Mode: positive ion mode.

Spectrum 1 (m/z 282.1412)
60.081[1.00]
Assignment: Ion formula probably C15H21O5+. What was isolated is the M+1 isotope of that ion. The spectrum may be mixed. RT 0.7 min. CE 30.

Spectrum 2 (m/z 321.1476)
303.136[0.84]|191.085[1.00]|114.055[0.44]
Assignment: Ion formula probably C13H25N2O5S+. Estimated probability 0.64. RT 0.7 min. CE 30.
Annotated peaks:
  114.055: C5H8NO2+
  191.085: C7H15N2O2S+
  303.136: C13H23N2O4S+

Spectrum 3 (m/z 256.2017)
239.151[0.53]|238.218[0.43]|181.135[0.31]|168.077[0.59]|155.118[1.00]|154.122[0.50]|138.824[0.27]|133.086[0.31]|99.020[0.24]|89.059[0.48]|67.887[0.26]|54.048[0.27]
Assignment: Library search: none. No formula scored well. Low-mass fragments fit 154.122 C9H16NO+, 89.059 C4H9O2+. The spectrum may be mixed. RT 0.7 min. CE 30.

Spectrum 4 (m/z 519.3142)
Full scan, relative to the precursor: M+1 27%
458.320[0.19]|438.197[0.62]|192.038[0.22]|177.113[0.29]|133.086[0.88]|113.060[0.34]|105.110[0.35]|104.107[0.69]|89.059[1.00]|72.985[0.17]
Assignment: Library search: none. No formula scored well. Low-mass fragments fit 133.086 C6H13O3+, 113.060 C6H9O2+, 104.107 C5H14NO+, 89.059 C4H9O2+. RT 0.7 min. CE 30.

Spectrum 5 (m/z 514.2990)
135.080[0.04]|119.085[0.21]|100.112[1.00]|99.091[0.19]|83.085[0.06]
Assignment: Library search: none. No formula scored well. Low-mass fragments fit 119.085 C9H11+, 100.112 C6H14N+, 99.091 C5H11N2+, 83.085 C6H11+. The spectrum may be mixed. RT 0.7 min. CE 30.

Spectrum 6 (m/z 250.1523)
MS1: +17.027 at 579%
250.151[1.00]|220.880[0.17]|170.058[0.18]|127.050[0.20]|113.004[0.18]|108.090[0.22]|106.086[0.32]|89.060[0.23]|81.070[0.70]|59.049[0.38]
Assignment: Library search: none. No formula scored well. Low-mass fragments fit 127.050 C5H7N2O2+, 106.086 C4H12NO2+, 89.060 C4H9O2+, 81.070 C6H9+, 59.049 C3H7O+. RT 0.8 min. CE 30.

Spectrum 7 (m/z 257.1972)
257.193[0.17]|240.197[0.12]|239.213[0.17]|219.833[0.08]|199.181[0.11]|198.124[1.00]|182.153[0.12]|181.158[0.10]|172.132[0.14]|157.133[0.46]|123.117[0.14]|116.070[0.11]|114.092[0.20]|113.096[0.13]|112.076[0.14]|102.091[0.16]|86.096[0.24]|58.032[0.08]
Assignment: Composition C12H25N4O2+; not identified further. A better scan would help confirm this. Estimated probability 0.91. The spectrum may be mixed. RT 0.8 min. CE 30.
Annotated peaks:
  86.096: C5H12N+
  102.091: C5H12NO+
  112.076: C6H10NO+
  113.096: C7H13O+
  114.092: C6H12NO+
  116.070: C5H10NO2+
  123.117: C9H15+
  157.133: C8H17N2O+
  182.153: C11H20NO+
  198.124: C9H16N3O2+
  199.181: C11H23N2O+

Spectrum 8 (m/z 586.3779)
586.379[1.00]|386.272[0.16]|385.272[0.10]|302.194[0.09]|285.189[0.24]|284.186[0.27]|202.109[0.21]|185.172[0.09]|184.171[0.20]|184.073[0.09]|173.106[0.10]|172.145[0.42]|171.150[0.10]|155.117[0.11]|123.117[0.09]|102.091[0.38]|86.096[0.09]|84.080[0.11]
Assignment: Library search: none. No formula scored well. Low-mass fragments fit 155.117 C8H15N2O+, 123.117 C9H15+, 102.091 C5H12NO+, 86.096 C5H12N+, 84.080 C5H10N+. RT 0.8 min. CE 30.

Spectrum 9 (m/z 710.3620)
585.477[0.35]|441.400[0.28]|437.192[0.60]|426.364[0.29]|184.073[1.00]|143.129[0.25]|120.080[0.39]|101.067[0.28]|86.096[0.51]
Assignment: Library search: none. No formula scored well. Low-mass fragments fit 143.129 C6H15N4+, 120.080 C8H10N+, 86.096 C5H12N+. RT 0.8 min. CE 30.

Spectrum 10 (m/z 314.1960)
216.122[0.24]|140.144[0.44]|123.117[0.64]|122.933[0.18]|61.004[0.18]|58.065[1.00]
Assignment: Ion formula probably C16H28NO5+. Estimated probability 0.84. The spectrum may be mixed. RT 0.8 min. CE 30.
Possible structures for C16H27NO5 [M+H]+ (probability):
  CC(=O)CC(=O)OC(C)C(=O)OC1CC(C)(C)NC(C)(C)C1 (0.15)
  something else (0.85)
Annotated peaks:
  58.065: C3H8N+
  123.117: C9H15+
  140.144: C9H18N+
  216.122: C10H18NO4+

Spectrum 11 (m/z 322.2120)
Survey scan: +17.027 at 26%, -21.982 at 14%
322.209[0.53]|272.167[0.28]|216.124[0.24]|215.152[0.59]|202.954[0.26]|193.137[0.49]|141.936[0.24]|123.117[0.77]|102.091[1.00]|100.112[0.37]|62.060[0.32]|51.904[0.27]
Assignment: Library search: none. No formula scored well. Low-mass fragments fit 123.117 C9H15+, 102.091 C5H12NO+, 100.112 C6H14N+, 62.060 C2H8NO+. RT 0.8 min. CE 30.

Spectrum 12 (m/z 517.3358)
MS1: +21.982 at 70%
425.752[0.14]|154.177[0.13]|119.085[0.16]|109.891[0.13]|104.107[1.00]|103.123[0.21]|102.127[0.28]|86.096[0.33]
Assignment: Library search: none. No formula scored well. Low-mass fragments fit 119.085 C9H11+, 104.107 C5H14NO+, 103.123 C5H15N2+, 102.127 C6H16N+, 86.096 C5H12N+. RT 0.8 min. CE 30.

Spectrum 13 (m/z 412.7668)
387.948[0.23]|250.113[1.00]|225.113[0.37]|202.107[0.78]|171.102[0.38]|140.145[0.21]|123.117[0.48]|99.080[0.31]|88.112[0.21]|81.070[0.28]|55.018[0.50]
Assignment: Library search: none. No formula scored well. Low-mass fragments fit 123.117 C9H15+, 88.112 C5H14N+, 81.070 C6H9+, 55.018 C3H3O+. The spectrum may be mixed. RT 0.8 min. CE 30.

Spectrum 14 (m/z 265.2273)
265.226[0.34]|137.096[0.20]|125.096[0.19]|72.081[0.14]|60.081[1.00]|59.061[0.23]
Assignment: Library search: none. No formula scored well. Low-mass fragments fit 137.096 C9H13O+, 125.096 C8H13O+, 72.081 C4H10N+, 60.081 C3H10N+, 59.061 C2H7N2+. The spectrum may be mixed. RT 0.8 min. CE 30.

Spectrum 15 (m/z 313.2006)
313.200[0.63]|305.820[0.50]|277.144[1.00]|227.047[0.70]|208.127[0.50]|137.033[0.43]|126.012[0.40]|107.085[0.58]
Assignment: Ion formula probably C17H29O5+. This ion alone may not settle the call. The spectrum may be mixed. RT 1.0 min. CE 30.

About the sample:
Organism or sample type: Caenorhabditis elegans
Acquired on: Thermo Orbitrap ID-X Tribrid
Study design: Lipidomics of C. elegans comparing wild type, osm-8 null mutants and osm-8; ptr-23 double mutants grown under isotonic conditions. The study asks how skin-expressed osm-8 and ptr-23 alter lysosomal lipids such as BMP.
Genotype: wild type
Method: positive mode lipidomics, C18
Material: whole worms (day 1 adults)
Time: day 1 adult
Medium: NGM plates with OP50, 51 mM NaCl
Project: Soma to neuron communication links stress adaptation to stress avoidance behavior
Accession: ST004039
